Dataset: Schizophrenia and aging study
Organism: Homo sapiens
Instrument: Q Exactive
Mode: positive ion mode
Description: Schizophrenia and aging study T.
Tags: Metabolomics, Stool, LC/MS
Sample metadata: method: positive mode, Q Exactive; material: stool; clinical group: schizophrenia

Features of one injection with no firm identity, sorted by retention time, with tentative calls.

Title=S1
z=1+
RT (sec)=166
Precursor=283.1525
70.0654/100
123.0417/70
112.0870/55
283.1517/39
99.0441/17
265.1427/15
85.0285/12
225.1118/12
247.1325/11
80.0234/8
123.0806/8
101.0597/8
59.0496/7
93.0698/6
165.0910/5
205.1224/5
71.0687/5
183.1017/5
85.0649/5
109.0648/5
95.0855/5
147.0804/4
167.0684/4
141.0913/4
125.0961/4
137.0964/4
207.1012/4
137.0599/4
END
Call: Losses from the precursor: H2O to 265.1427, 2 H2O to 247.1325. Fragments with one fitting formula: 123.0806 C8H11O+, 112.0870 C5H10N3+, 101.0597 C5H9O2+, 99.0441 C5H7O2+, 93.0698 C7H9+, 85.0285 C4H5O2+, 70.0654 C4H8N+, 59.0496 C3H7O+. Commonly read as 70.0654 (proline immonium), though other structures fit. No formula scored well. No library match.

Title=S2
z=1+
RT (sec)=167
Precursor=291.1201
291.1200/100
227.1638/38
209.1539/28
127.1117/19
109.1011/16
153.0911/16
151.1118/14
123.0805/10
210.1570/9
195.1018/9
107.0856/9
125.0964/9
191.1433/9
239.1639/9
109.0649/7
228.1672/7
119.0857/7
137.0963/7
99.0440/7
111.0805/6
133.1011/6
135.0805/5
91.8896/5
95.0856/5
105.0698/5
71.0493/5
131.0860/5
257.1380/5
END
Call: C14H20NaO5+; most likely C14H20O5 as [M+Na]+. No structure assigned. (p = 0.72).
Annotated peaks: m/z 71.0493 C4H7O+; m/z 95.0856 C7H11+; m/z 99.0440 C5H7O2+; m/z 105.0698 C8H9+; m/z 107.0856 C8H11+; m/z 109.0649 C7H9O+; m/z 109.1011 C8H13+; m/z 111.0805 C7H11O+; m/z 119.0857 C9H11+; m/z 123.0805 C8H11O+; m/z 125.0964 C8H13O+; m/z 127.1117 C8H15O+; m/z 131.0860 C10H11+; m/z 133.1011 C10H13+; m/z 135.0805 C9H11O+; m/z 137.0963 C9H13O+; m/z 151.1118 C10H15O+; m/z 153.0911 C9H13O2+; m/z 195.1018 C11H15O3+ loss of C3H5NaO2; m/z 291.1200 C14H20NaO5+ (precursor)

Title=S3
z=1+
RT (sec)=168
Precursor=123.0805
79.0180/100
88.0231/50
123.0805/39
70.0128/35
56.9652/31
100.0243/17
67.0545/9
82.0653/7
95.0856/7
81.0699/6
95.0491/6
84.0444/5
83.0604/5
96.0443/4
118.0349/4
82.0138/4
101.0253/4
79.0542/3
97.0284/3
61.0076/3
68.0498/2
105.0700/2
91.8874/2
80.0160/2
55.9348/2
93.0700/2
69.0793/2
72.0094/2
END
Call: C8H11O+; most likely C8H10O as [M+H]+. No structure assigned.

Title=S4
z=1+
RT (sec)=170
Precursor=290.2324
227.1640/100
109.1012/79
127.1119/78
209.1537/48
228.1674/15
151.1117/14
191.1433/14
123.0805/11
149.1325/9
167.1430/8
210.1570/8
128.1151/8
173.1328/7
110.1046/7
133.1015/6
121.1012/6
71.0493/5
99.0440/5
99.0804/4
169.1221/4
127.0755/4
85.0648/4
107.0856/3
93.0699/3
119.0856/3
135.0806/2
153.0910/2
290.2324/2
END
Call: C15H32NO4+; most likely C15H28O4 as [M+NH4]+. No structure assigned. (p = 0.85).
Annotated peaks: m/z 71.0493 C4H7O+; m/z 99.0440 C5H7O2+; m/z 99.0804 C6H11O+; m/z 109.1012 C8H13+; m/z 121.1012 C9H13+; m/z 123.0805 C8H11O+; m/z 127.1119 C8H15O+; m/z 133.1015 C10H13+; m/z 149.1325 C11H17+; m/z 151.1117 C10H15O+; m/z 173.1328 C13H17+; m/z 191.1433 C13H19O+ loss of C2H13NO3; m/z 209.1537 C13H21O2+ loss of C2H11NO2; m/z 227.1640 C13H23O3+ loss of C2H9NO; m/z 290.2324 C15H32NO4+ (precursor)

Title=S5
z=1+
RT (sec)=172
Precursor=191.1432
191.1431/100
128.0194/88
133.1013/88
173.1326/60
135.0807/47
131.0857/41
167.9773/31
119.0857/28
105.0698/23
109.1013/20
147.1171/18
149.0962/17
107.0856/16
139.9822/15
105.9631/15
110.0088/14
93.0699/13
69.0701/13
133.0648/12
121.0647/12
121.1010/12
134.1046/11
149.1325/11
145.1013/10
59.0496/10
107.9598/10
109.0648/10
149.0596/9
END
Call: The ion is C13H19O+. (p = 1.00).
Annotated peaks: m/z 59.0496 C3H7O+; m/z 69.0701 C5H9+; m/z 93.0699 C7H9+ loss of C6H10O; m/z 105.0698 C8H9+ loss of C5H10O; m/z 107.0856 C8H11+ loss of C5H8O; m/z 109.0648 C7H9O+ loss of C6H10; m/z 109.1013 C8H13+ loss of C5H6O; m/z 119.0857 C9H11+ loss of C4H8O; m/z 121.0647 C8H9O+ loss of C5H10; m/z 121.1010 C9H13+ loss of C4H6O; m/z 131.0857 C10H11+ loss of C3H8O; m/z 133.0648 C9H9O+ loss of C4H10; m/z 133.1013 C10H13+ loss of C3H6O; m/z 135.0807 C9H11O+ loss of C4H8; m/z 145.1013 C11H13+ loss of C2H6O; m/z 147.1171 C11H15+ loss of C2H4O; m/z 149.0962 C10H13O+ loss of C3H6; m/z 149.1325 C11H17+ loss of C2H2O; m/z 173.1326 C13H17+ loss of H2O; m/z 191.1431 C13H19O+ (precursor)

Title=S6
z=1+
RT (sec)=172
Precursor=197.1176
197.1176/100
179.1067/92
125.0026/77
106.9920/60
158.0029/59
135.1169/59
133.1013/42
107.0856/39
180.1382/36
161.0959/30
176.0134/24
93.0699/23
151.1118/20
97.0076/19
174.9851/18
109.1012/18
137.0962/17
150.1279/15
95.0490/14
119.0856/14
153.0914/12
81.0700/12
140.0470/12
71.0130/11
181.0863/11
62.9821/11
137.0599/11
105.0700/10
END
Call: Likely Loliolide, CC1(C)CC(O)CC2(C)OC(=O)C=C12 (C11H16O3, [M+H]+). (p = 0.74).
Structure candidates for C11H16O3 [M+H]+, most likely first: 0.74 Loliolide, CC1(C)CC(O)CC2(C)OC(=O)C=C12; 0.26 none of these
Annotated peaks: m/z 71.0130 C3H3O2+; m/z 81.0700 C6H9+; m/z 93.0699 C7H9+; m/z 95.0490 C6H7O+; m/z 105.0700 C8H9+ loss of C3H8O3; m/z 107.0856 C8H11+ loss of C3H6O3; m/z 109.1012 C8H13+ loss of C3H4O3; m/z 119.0856 C9H11+ loss of C2H6O3; m/z 133.1013 C10H13+ loss of CH2O2 + H2O; m/z 135.1169 C10H15+ loss of CH2O3; m/z 137.0599 C8H9O2+ loss of C3H8O; m/z 137.0962 C9H13O+ loss of C2H4O2; m/z 140.0470 C7H8O3+•; m/z 151.1118 C10H15O+ loss of CH2O2; m/z 153.0914 C9H13O2+ loss of C2H4O; m/z 161.0959 C11H13O+ loss of 2 H2O; m/z 179.1067 C11H15O2+ loss of H2O; m/z 181.0863 C10H13O3+ loss of CH4; m/z 197.1176 C11H17O3+ (precursor)

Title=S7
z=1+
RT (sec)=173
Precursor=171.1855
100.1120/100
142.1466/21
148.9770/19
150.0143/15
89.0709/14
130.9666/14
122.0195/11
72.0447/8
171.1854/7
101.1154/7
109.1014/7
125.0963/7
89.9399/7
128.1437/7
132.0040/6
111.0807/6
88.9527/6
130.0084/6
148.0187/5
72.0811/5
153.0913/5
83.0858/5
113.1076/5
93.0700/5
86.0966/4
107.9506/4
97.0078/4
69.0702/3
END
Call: C10H23N2+; most likely C10H22N2 as [M+H]+. No structure assigned. This scan alone may not settle the call. (p = 0.80).
Annotated peaks: m/z 72.0811 C4H10N+ loss of C6H13N; m/z 83.0858 C6H11+ loss of C4H12N2; m/z 86.0966 C5H12N+ loss of C5H11N; m/z 93.0700 C7H9+ loss of C3H14N2; m/z 100.1120 C6H14N+ loss of C4H9N; m/z 113.1076 C6H13N2+ loss of C4H10; m/z 128.1437 C8H18N+ loss of C2H5N; m/z 171.1854 C10H23N2+ (precursor)

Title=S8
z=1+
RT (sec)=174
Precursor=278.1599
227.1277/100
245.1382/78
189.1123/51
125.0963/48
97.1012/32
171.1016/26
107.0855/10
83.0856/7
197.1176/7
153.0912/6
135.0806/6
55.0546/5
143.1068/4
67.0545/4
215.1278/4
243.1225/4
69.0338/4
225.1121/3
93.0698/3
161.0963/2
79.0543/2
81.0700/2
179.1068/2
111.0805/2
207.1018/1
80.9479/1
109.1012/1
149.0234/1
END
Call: Best ion formula, uncertain: C12H24NO6+.

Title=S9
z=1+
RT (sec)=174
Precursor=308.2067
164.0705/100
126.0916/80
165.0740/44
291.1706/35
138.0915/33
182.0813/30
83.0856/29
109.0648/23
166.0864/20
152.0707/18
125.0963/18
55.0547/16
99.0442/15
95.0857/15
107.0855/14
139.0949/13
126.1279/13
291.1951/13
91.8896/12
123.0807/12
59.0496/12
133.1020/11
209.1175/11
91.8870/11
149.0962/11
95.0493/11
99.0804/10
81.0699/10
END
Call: Best ion formula, uncertain: C14H30NO6+. This scan alone may not settle the call. (p = 0.71).
Annotated peaks: m/z 55.0547 C4H7+; m/z 59.0496 C3H7O+; m/z 81.0699 C6H9+; m/z 83.0856 C6H11+; m/z 95.0493 C6H7O+; m/z 95.0857 C7H11+; m/z 99.0442 C5H7O2+; m/z 99.0804 C6H11O+; m/z 107.0855 C8H11+; m/z 109.0648 C7H9O+; m/z 123.0807 C8H11O+; m/z 125.0963 C8H13O+; m/z 126.0916 C7H12NO+; m/z 126.1279 C8H16N+; m/z 133.1020 C10H13+; m/z 138.0915 C8H12NO+; m/z 149.0962 C10H13O+; m/z 152.0707 C8H10NO2+; m/z 164.0705 C9H10NO2+; m/z 166.0864 C9H12NO2+; m/z 209.1175 C12H17O3+ loss of C2H13NO3

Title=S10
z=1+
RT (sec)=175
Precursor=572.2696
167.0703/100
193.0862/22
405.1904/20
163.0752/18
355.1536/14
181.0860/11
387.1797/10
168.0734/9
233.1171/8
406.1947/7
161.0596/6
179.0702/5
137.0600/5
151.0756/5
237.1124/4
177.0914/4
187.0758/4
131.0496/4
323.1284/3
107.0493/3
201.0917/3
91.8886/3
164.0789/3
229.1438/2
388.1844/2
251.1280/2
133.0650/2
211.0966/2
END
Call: [M+NH4]+ of C27H38O12; a weak lead is Ssioriside, COc1cc(CC(CO)C(COC2OCC(O)C(O)C2O)Cc2cc(OC)c(O)c(OC)c2)cc(OC)c1O or something close to it. Class: Lignan glycosides. (p = 0.69).
Structure candidates for C27H38O12 [M+NH4]+, most likely first: 0.69 Ssioriside, COc1cc(CC(CO)C(COC2OCC(O)C(O)C2O)Cc2cc(OC)c(O)c(OC)c2)cc(OC)c1O; 0.31 none of these
Annotated peaks: m/z 137.0600 C8H9O2+; m/z 151.0756 C9H11O2+; m/z 161.0596 C10H9O2+; m/z 163.0752 C10H11O2+; m/z 167.0703 C9H11O3+; m/z 177.0914 C11H13O2+; m/z 179.0702 C10H11O3+; m/z 181.0860 C10H13O3+; m/z 193.0862 C11H13O3+; m/z 233.1171 C14H17O3+; m/z 237.1124 C13H17O4+; m/z 405.1904 C22H29O7+

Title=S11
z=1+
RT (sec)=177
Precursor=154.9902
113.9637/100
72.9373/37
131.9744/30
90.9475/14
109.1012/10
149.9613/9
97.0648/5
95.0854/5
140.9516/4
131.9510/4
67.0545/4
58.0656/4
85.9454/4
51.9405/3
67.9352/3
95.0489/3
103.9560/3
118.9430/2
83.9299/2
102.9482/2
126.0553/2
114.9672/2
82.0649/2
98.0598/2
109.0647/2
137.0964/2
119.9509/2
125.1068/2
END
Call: Likely inorganic or metal-containing ion. (p = 0.80)

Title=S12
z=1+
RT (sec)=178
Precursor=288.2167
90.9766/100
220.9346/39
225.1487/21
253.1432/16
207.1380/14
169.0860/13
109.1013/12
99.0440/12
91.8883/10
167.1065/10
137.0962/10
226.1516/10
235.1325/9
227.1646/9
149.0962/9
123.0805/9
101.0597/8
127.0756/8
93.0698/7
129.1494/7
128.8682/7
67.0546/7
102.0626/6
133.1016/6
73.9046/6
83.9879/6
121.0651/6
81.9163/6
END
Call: Best ion formula, uncertain: C15H30NO4+. This scan alone may not settle the call. Some main peaks are unassigned, so the spectrum may be mixed.

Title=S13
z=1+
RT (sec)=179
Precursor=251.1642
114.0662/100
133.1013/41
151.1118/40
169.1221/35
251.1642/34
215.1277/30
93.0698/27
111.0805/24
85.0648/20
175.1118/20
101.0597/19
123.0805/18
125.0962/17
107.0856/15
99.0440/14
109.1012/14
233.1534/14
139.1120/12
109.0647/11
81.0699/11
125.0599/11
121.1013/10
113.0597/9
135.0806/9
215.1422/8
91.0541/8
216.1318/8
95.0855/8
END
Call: The ion is C15H23O3+. (p = 1.00).
Annotated peaks: m/z 81.0699 C6H9+; m/z 85.0648 C5H9O+; m/z 91.0541 C7H7+; m/z 93.0698 C7H9+; m/z 95.0855 C7H11+; m/z 99.0440 C5H7O2+; m/z 101.0597 C5H9O2+; m/z 107.0856 C8H11+; m/z 109.0647 C7H9O+; m/z 109.1012 C8H13+; m/z 111.0805 C7H11O+; m/z 113.0597 C6H9O2+; m/z 121.1013 C9H13+; m/z 123.0805 C8H11O+; m/z 125.0599 C7H9O2+; m/z 125.0962 C8H13O+; m/z 133.1013 C10H13+; m/z 135.0806 C9H11O+; m/z 139.1120 C9H15O+; m/z 151.1118 C10H15O+; m/z 169.1221 C10H17O2+ loss of C5H6O; m/z 175.1118 C12H15O+ loss of C3H8O2; m/z 215.1422 C15H19O+ loss of 2 H2O; m/z 233.1534 C15H21O2+ loss of H2O; m/z 251.1642 C15H23O3+ (precursor)

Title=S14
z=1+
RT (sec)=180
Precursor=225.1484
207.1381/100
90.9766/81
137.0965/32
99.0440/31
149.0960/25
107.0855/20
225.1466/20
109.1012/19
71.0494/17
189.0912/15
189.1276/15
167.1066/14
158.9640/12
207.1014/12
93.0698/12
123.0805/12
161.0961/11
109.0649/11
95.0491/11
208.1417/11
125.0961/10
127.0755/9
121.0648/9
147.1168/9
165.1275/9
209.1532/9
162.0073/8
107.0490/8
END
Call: C13H21O3+; most likely C13H20O3 as [M+H]+. No structure assigned. (p = 0.87).
Annotated peaks: m/z 71.0494 C4H7O+; m/z 93.0698 C7H9+; m/z 95.0491 C6H7O+; m/z 99.0440 C5H7O2+; m/z 107.0490 C7H7O+; m/z 107.0855 C8H11+; m/z 109.0649 C7H9O+; m/z 109.1012 C8H13+; m/z 121.0648 C8H9O+; m/z 123.0805 C8H11O+; m/z 125.0961 C8H13O+; m/z 127.0755 C7H11O2+ loss of C6H10O; m/z 137.0965 C9H13O+ loss of C4H8O2; m/z 147.1168 C11H15+ loss of C2H6O3; m/z 149.0960 C10H13O+ loss of C3H8O2; m/z 161.0961 C11H13O+ loss of C2H8O2; m/z 165.1275 C11H17O+ loss of C2H4O2; m/z 167.1066 C10H15O2+ loss of C3H6O; m/z 189.1276 C13H17O+ loss of 2 H2O; m/z 207.1381 C13H19O2+ loss of H2O; m/z 225.1466 C13H21O3+ (precursor)

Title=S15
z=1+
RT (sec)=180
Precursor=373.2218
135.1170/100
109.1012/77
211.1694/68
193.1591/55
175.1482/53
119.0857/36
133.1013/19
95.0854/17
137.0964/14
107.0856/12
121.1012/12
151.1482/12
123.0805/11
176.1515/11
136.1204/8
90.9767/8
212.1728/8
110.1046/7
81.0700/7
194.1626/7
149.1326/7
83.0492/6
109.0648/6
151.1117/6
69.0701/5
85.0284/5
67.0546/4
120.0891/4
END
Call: C19H33O7+; most likely C19H32O7 as [M+H]+. No structure assigned. Class: Fatty Acyls. (p = 0.98).
Structure candidates for C19H32O7 [M+H]+, most likely first: 0.12 CC1=CC(=O)CC(C)(C)C1CCC(C)OC1OC(CO)C(O)C(O)C1O; 0.88 none of these
Annotated peaks: m/z 67.0546 C5H7+; m/z 69.0701 C5H9+; m/z 81.0700 C6H9+; m/z 83.0492 C5H7O+; m/z 85.0284 C4H5O2+; m/z 95.0854 C7H11+; m/z 107.0856 C8H11+; m/z 109.0648 C7H9O+; m/z 109.1012 C8H13+; m/z 119.0857 C9H11+; m/z 121.1012 C9H13+; m/z 123.0805 C8H11O+; m/z 133.1013 C10H13+; m/z 135.1170 C10H15+; m/z 137.0964 C9H13O+; m/z 149.1326 C11H17+; m/z 151.1117 C10H15O+; m/z 151.1482 C11H19+; m/z 175.1482 C13H19+; m/z 193.1591 C13H21O+; m/z 211.1694 C13H23O2+

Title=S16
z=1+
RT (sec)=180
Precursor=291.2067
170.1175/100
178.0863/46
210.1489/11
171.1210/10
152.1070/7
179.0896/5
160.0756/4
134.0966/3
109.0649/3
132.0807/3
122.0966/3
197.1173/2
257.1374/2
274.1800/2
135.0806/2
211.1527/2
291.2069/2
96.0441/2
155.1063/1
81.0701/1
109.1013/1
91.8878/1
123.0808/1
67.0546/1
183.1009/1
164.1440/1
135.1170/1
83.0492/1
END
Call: Best ion formula, uncertain: C17H27N2O2+. (p = 0.81).
Annotated peaks: m/z 152.1070 C9H14NO+; m/z 170.1175 C9H16NO2+; m/z 178.0863 C10H12NO2+; m/z 210.1489 C12H20NO2+ loss of C5H7N; m/z 291.2069 C17H27N2O2+ (precursor)

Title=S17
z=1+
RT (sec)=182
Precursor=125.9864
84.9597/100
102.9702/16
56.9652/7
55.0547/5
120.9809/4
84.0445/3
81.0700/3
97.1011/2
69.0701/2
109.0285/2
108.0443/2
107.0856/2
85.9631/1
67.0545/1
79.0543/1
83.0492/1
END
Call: Reads as calcium adduct ion (CaC3H4NO2+). (p = 0.65)

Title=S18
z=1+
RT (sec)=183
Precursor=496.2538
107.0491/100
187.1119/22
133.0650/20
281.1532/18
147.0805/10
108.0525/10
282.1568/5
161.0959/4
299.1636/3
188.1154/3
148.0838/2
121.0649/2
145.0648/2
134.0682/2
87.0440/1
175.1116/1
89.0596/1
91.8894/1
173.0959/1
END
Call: [M+NH4]+ of C25H34O9; a weak lead is OCC1OC(OC(CCc2ccc(O)cc2)CC(O)CCc2ccc(O)cc2)C(O)C(O)C1O or something close to it. (p = 0.52).
Structure candidates for C25H34O9 [M+NH4]+, most likely first: 0.52 OCC1OC(OC(CCc2ccc(O)cc2)CC(O)CCc2ccc(O)cc2)C(O)C(O)C1O; 0.06 OCC1OC(OC(CCc2ccc(O)cc2)C(O)CCCc2ccc(O)cc2)C(O)C(O)C1O; 0.42 none of these
Annotated peaks: m/z 107.0491 C7H7O+; m/z 133.0650 C9H9O+; m/z 147.0805 C10H11O+; m/z 187.1119 C13H15O+

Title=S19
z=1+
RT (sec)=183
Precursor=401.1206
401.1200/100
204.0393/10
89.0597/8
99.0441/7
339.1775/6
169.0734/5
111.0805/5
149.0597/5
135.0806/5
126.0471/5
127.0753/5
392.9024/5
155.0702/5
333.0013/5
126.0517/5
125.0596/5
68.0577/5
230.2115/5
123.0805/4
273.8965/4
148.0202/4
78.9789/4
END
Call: Best ion formula, uncertain: C19H22NaO8+. (p = 0.81).
Annotated peaks: m/z 78.9789 C2NaO2+; m/z 89.0597 C4H9O2+; m/z 99.0441 C5H7O2+; m/z 111.0805 C7H11O+; m/z 123.0805 C8H11O+; m/z 125.0596 C7H9O2+; m/z 126.0471 C10H6+•; m/z 127.0753 C7H11O2+; m/z 135.0806 C9H11O+; m/z 149.0597 C9H9O2+; m/z 155.0702 C8H11O3+; m/z 204.0393 C9H9NaO4+•; m/z 401.1200 C19H22NaO8+ (precursor)
